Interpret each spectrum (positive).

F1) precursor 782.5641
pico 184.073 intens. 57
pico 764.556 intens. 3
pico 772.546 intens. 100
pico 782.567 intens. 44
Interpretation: Ion formula probably C44H81NO8P+. tR 4.7 min.

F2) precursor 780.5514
pico 184.072 intens. 39 [C5H15NO4P+]
pico 754.536 intens. 100 [C42H77NO8P+ (C2H2 lost)]
pico 772.546 intens. 64
pico 780.551 intens. 72 [C44H79NO8P+ (precursor)]
Interpretation: C44H79NO8P+; most likely C44H78NO8P as [M+H]+. No structure assigned. Class: Glycerophospholipids. (p = 0.81). tR 4.0 min.

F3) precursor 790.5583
pico 184.073 intens. 23 [C5H15NO4P+]
pico 690.470 intens. 4 [C36H69NO9P+ (C6H12O lost)]
pico 728.521 intens. 3 [C40H75NO8P+ (C2H6O2 lost)]
pico 746.533 intens. 2
pico 772.547 intens. 62 [C42H79NO9P+ (H2O lost)]
pico 788.030 intens. 2
pico 790.557 intens. 100 [C42H81NO10P+ (precursor)]
Interpretation: Ion formula probably C42H81NO10P+. Class: Glycerophospholipids. (p = 0.90). tR 3.6 min.

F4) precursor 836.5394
pico 184.072 intens. 20
pico 337.232 intens. 2 [C18H34NaO4+]
pico 397.202 intens. 2
pico 413.262 intens. 2
pico 431.387 intens. 1
pico 464.387 intens. 2
pico 531.272 intens. 21 [C26H44O9P+]
pico 533.279 intens. 2
pico 589.323 intens. 7 [C31H51NaO7P+]
pico 589.437 intens. 2
pico 617.473 intens. 25
pico 618.375 intens. 2
pico 618.474 intens. 11
pico 653.475 intens. 7
pico 770.530 intens. 3
pico 777.462 intens. 9 [C41H71NaO10P+ (C3H9N lost)]
pico 783.570 intens. 1
pico 788.541 intens. 5
pico 806.425 intens. 2
pico 806.552 intens. 57
pico 818.528 intens. 6 [C44H78NNaO9P+ (H2O lost)]
pico 836.540 intens. 100 [C44H80NNaO10P+ (precursor)]
Interpretation: Ion formula probably C44H80NNaO10P+. Another ion of the same compound would help confirm this. (p = 0.78). tR 3.1 min.

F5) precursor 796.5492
pico 184.072 intens. 49 [C5H15NO4P+]
pico 327.287 intens. 1
pico 521.343 intens. 5
pico 544.416 intens. 4
pico 557.422 intens. 4 [C35H57O5+]
pico 557.450 intens. 3
pico 613.493 intens. 2
pico 646.406 intens. 3 [C33H61NO9P+ (C11H18 lost)]
pico 678.463 intens. 1
pico 728.519 intens. 22 [C40H75NO8P+ (C4H4O lost)]
pico 737.488 intens. 2
pico 746.504 intens. 21
pico 760.487 intens. 2
pico 778.534 intens. 53 [C44H77NO8P+ (H2O lost)]
pico 796.547 intens. 100 [C44H79NO9P+ (precursor)]
Interpretation: C44H79NO9P+; most likely C44H78NO9P as [M+H]+. No structure assigned. Class: Glycerophospholipids. (p = 0.76). tR 3.4 min.

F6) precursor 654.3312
pico 337.023 intens. 7
pico 393.086 intens. 10 [C15H23O8P2+]
pico 469.117 intens. 7 [C21H27O8P2+ (C12H27N lost)]
pico 525.178 intens. 25 [C25H35O8P2+ (C8H19N lost)]
pico 581.240 intens. 78 [C29H43O8P2+ (C4H11N lost)]
pico 582.251 intens. 2
pico 582.817 intens. 3
pico 635.267 intens. 5
pico 637.302 intens. 100 [C33H51O8P2+ (NH3 lost)]
pico 638.364 intens. 13
pico 638.585 intens. 3
pico 638.741 intens. 5
pico 638.781 intens. 6
pico 638.950 intens. 13
pico 639.147 intens. 11
pico 639.338 intens. 8
pico 639.547 intens. 6
pico 654.327 intens. 22 [C33H54NO8P2+ (precursor)]
Interpretation: [M+NH4]+ of C33H50O8P2; best candidate, uncertain: CC(C)(C)c1ccc(OP2(=O)OCC3(CO2)COP(=O)(Oc2ccc(C(C)(C)C)cc2C(C)(C)C)OC3)c(C(C)(C)C)c1. (p = 0.62). tR 2.8 min.
Ranked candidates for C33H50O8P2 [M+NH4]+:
  CC(C)(C)c1ccc(OP2(=O)OCC3(CO2)COP(=O)(Oc2ccc(C(C)(C)C)cc2C(C)(C)C)OC3)c(C(C)(C)C)c1, p=0.62
  other, p=0.38

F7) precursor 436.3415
pico 57.072 intens. 2
pico 71.086 intens. 2
pico 149.023 intens. 100 [C8H5O3+]
pico 167.033 intens. 12 [C8H7O4+]
pico 184.072 intens. 3
pico 191.070 intens. 6 [C11H11O3+]
pico 209.080 intens. 5 [C11H13O4+]
pico 279.159 intens. 14 [C16H23O4+ (C10H23N lost)]
pico 301.138 intens. 6
pico 391.283 intens. 43 [C24H39O4+ (C2H7N lost)]
pico 413.265 intens. 80
pico 436.341 intens. 17 [C26H46NO4+ (precursor)]
Interpretation: C26H46NO4+; most likely C26H42O4 as [M+NH4]+. No structure assigned. Class: Benzene and substituted derivatives. This scan alone may not settle the call. (p = 0.88). tR 3.6 min.

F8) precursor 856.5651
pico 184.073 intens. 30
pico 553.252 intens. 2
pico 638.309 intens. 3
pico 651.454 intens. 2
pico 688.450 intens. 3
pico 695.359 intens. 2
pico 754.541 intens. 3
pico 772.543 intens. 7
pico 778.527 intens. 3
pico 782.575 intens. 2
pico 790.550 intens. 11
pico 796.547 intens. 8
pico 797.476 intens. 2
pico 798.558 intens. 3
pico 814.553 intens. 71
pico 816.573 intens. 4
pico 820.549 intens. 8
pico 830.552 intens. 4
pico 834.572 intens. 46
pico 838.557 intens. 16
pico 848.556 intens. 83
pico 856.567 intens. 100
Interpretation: Neutral losses: H2O to 838.557, C2H2O to 814.553, C2H4O2 to 796.547. tR 3.0 min.

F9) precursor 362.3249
pico 57.072 intens. 15
pico 67.056 intens. 4
pico 69.071 intens. 3
pico 71.090 intens. 3
pico 83.090 intens. 4
pico 95.088 intens. 4
pico 97.105 intens. 5
pico 123.116 intens. 7 [C9H15+]
pico 135.120 intens. 4
pico 137.132 intens. 4
pico 149.132 intens. 3
pico 175.146 intens. 7
pico 201.146 intens. 2
pico 211.170 intens. 3
pico 228.199 intens. 5
pico 253.252 intens. 23 [C17H33O+ (C3H11NO3 lost)]
pico 271.258 intens. 5
pico 327.065 intens. 4
pico 327.289 intens. 100 [C20H39O3+ (H2O + NH3 lost)]
pico 327.323 intens. 5
pico 345.301 intens. 46 [C20H41O4+ (NH3 lost)]
pico 362.326 intens. 2 [C20H44NO4+ (precursor)]
Interpretation: Ion formula probably C20H44NO4+. Another ion of the same compound would help confirm this. (p = 0.87). tR 3.3 min.

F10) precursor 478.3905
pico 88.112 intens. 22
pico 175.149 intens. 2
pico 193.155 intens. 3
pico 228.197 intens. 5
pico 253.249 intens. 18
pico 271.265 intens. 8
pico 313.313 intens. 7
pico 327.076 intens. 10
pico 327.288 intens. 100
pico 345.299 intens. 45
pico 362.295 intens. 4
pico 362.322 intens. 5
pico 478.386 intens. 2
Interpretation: Ranked ion formulas (unconfirmed): C29H52NO4+, score 0.24. Small ions: 88.112 C5H14N+. tR 3.3 min.

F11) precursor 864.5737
pico 184.073 intens. 20 [C5H15NO4P+]
pico 644.426 intens. 7 [C34H63NO8P+]
pico 646.406 intens. 4
pico 681.503 intens. 3
pico 778.534 intens. 6 [C44H77NO8P+ (C4H6O2 lost)]
pico 780.549 intens. 6 [C44H79NO8P+ (C4H4O2 lost)]
pico 796.546 intens. 13 [C44H79NO9P+ (C4H4O lost)]
pico 805.499 intens. 6 [C45H74O10P+ (C3H9N lost)]
pico 814.558 intens. 100 [C44H81NO10P+ (C4H2 lost)]
pico 864.570 intens. 45 [C48H83NO10P+ (precursor)]
Interpretation: Ion formula probably C48H83NO10P+. (p = 0.63). tR 4.0 min.

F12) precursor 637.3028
pico 337.024 intens. 9
pico 393.087 intens. 10 [C15H23O8P2+]
pico 469.118 intens. 6 [C21H27O8P2+ (C12H24 lost)]
pico 525.180 intens. 34 [C25H35O8P2+ (C8H16 lost)]
pico 581.241 intens. 94 [C29H43O8P2+ (C4H8 lost)]
pico 637.303 intens. 100 [C33H51O8P2+ (precursor)]
Interpretation: Ion formula probably C33H51O8P2+. Another ion of the same compound would help confirm this. (p = 0.71). tR 2.6 min.

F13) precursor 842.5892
pico 184.073 intens. 15 [C5H15NO4P+]
pico 657.502 intens. 3 [C34H74O9P+ (C12H11NO lost)]
pico 672.451 intens. 1
pico 674.436 intens. 6 [C35H65NO9P+ (C11H20O lost)]
pico 781.494 intens. 5
pico 783.502 intens. 1
pico 806.565 intens. 15 [C46H81NO8P+ (2 H2O lost)]
pico 818.586 intens. 2
pico 822.558 intens. 4
pico 824.576 intens. 40 [C46H83NO9P+ (H2O lost)]
pico 840.571 intens. 38
pico 842.585 intens. 100 [C46H85NO10P+ (precursor)]
Interpretation: A weak lead: PC 38:4;O2, C46H84NO10P, [M+H]+. Another ion of the same compound would help confirm this. (p = 0.70). tR 4.4 min.

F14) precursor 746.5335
pico 177.093 intens. 8
pico 184.072 intens. 73 [C5H15NO4P+]
pico 327.287 intens. 5 [C20H39O3+]
pico 341.233 intens. 2
pico 345.298 intens. 14 [C20H41O4+]
pico 352.190 intens. 3
pico 413.261 intens. 14
pico 521.344 intens. 47
pico 544.373 intens. 3
pico 544.418 intens. 21
pico 557.415 intens. 20 [C28H62O8P+ (C12H15NO lost)]
pico 557.448 intens. 21
pico 728.517 intens. 100 [C40H75NO8P+ (H2O lost)]
pico 746.535 intens. 27 [C40H77NO9P+ (precursor)]
Interpretation: A weak lead: PC 32:2;O, C40H76NO9P, [M+H]+. (p = 0.51). tR 3.4 min.

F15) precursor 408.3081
pico 149.023 intens. 100 [C8H5O3+]
pico 167.033 intens. 14 [C8H7O4+]
pico 191.070 intens. 3
pico 209.081 intens. 2
pico 221.173 intens. 2
pico 236.160 intens. 3
pico 250.177 intens. 8
pico 266.172 intens. 3
pico 279.158 intens. 6 [C16H23O4+ (C8H19N lost)]
pico 391.283 intens. 21 [C24H39O4+ (NH3 lost)]
pico 408.307 intens. 6 [C24H42NO4+ (precursor)]
Interpretation: C24H42NO4+; most likely C24H38O4 as [M+NH4]+. No structure assigned. Class: Benzene and substituted derivatives. (p = 0.87). tR 3.0 min.
Ranked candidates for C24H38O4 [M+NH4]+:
  Bis(2-ethylhexyl) terephthalate, CCCCC(CC)COC(=O)c1ccc(C(=O)OCC(CC)CCCC)cc1, p=0.30
  bis(2-ethylhexyl) benzene-1,3-dicarboxylate, CCCCC(CC)COC(=O)c1cccc(C(=O)OCC(CC)CCCC)c1, p=0.09
  dioctyl benzene-1,4-dicarboxylate, CCCCCCCCOC(=O)c1ccc(C(=O)OCCCCCCCC)cc1, p=0.06
  bis(6-methylheptyl) benzene-1,3-dicarboxylate, CC(C)CCCCCOC(=O)c1cccc(C(=O)OCCCCCC(C)C)c1, p=0.04
  dioctyl benzene-1,3-dicarboxylate, CCCCCCCCOC(=O)c1cccc(C(=O)OCCCCCCCC)c1, p=0.04
  other, p=0.47

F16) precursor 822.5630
pico 184.073 intens. 13 [C5H15NO4P+]
pico 219.174 intens. 3 [C15H23O+]
pico 369.351 intens. 1
pico 581.438 intens. 1
pico 616.474 intens. 2
pico 639.493 intens. 5
pico 745.491 intens. 4
pico 763.485 intens. 9 [C43H72O9P+ (C3H9N lost)]
pico 804.552 intens. 44 [C46H79NO8P+ (H2O lost)]
pico 822.561 intens. 100 [C46H81NO9P+ (precursor)]
Interpretation: Likely the lipid PC 38:6;O (C46H80NO9P, [M+H]+). (p = 0.81). tR 4.3 min.

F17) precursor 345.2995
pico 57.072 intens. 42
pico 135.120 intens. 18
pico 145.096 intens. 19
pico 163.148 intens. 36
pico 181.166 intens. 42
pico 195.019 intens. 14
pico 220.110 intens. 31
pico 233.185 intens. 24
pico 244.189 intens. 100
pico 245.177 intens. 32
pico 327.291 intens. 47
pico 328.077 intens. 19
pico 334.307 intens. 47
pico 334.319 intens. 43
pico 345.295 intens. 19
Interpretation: Ion formula probably C20H41O4+. Much of the strong signal is not assigned to this ion. tR 3.3 min.

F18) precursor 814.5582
pico 184.072 intens. 26 [C5H15NO4P+]
pico 510.387 intens. 3 [C30H54O6+•]
pico 526.182 intens. 1
pico 539.257 intens. 1
pico 553.253 intens. 5
pico 582.245 intens. 3
pico 584.309 intens. 1
pico 635.452 intens. 1
pico 638.302 intens. 7
pico 642.564 intens. 2 [C38H76NO6+ (C6H5O4P lost)]
pico 655.332 intens. 2
pico 655.558 intens. 2
pico 674.435 intens. 1
pico 688.452 intens. 11 [C36H67NO9P+ (C8H14O lost)]
pico 695.356 intens. 6
pico 754.532 intens. 8 [C42H77NO8P+ (C2H4O2 lost)]
pico 772.546 intens. 17 [C42H79NO9P+ (C2H2O lost)]
pico 778.531 intens. 4 [C44H77NO8P+ (2 H2O lost)]
pico 790.553 intens. 27
pico 796.546 intens. 12 [C44H79NO9P+ (H2O lost)]
pico 811.982 intens. 1
pico 814.555 intens. 100 [C44H81NO10P+ (precursor)]
Interpretation: Ion formula probably C44H81NO10P+. Class: Glycerophospholipids. (p = 0.81). tR 3.0 min.

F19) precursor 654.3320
pico 371.228 intens. 3
pico 524.369 intens. 6
pico 525.179 intens. 6 [C25H35O8P2+ (C8H19N lost)]
pico 525.372 intens. 2
pico 581.243 intens. 28 [C29H43O8P2+ (C4H11N lost)]
pico 584.472 intens. 12
pico 637.304 intens. 100 [C33H51O8P2+ (NH3 lost)]
pico 654.331 intens. 18 [C33H54NO8P2+ (precursor)]
Interpretation: [M+NH4]+ of C33H50O8P2; best candidate, uncertain: CC(C)(C)c1ccc(OP2(=O)OCC3(CO2)COP(=O)(Oc2ccc(C(C)(C)C)cc2C(C)(C)C)OC3)c(C(C)(C)C)c1. (p = 0.61). tR 2.5 min.
Ranked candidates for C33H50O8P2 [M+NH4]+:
  CC(C)(C)c1ccc(OP2(=O)OCC3(CO2)COP(=O)(Oc2ccc(C(C)(C)C)cc2C(C)(C)C)OC3)c(C(C)(C)C)c1, p=0.61
  other, p=0.39

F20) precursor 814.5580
pico 184.073 intens. 21 [C5H15NO4P+]
pico 646.407 intens. 14 [C33H61NO9P+ (C11H20O lost)]
pico 778.536 intens. 59 [C44H77NO8P+ (2 H2O lost)]
pico 796.546 intens. 88 [C44H79NO9P+ (H2O lost)]
pico 814.555 intens. 100 [C44H81NO10P+ (precursor)]
Interpretation: A weak lead: PC O-36:5;O3, C44H80NO10P, [M+H]+. (p = 0.58). tR 3.4 min.

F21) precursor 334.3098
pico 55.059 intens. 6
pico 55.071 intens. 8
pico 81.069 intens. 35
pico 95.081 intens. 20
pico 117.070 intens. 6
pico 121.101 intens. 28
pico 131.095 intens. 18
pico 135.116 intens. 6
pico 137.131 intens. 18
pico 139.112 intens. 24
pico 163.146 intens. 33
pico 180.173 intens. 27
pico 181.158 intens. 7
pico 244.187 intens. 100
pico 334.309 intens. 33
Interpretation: Ion formula probably C22H40NO+. Much of the strong signal is not assigned to this ion. tR 3.3 min.

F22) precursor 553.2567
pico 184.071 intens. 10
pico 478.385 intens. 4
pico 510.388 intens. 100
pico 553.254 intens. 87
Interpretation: Ion formula probably C33H38NaO6+. Another ion of the same compound would help confirm this. Much of the strong signal is not assigned to this ion. tR 3.0 min.

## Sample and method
Organism: Homo sapiens
Sample metadata: material: plasma
Title: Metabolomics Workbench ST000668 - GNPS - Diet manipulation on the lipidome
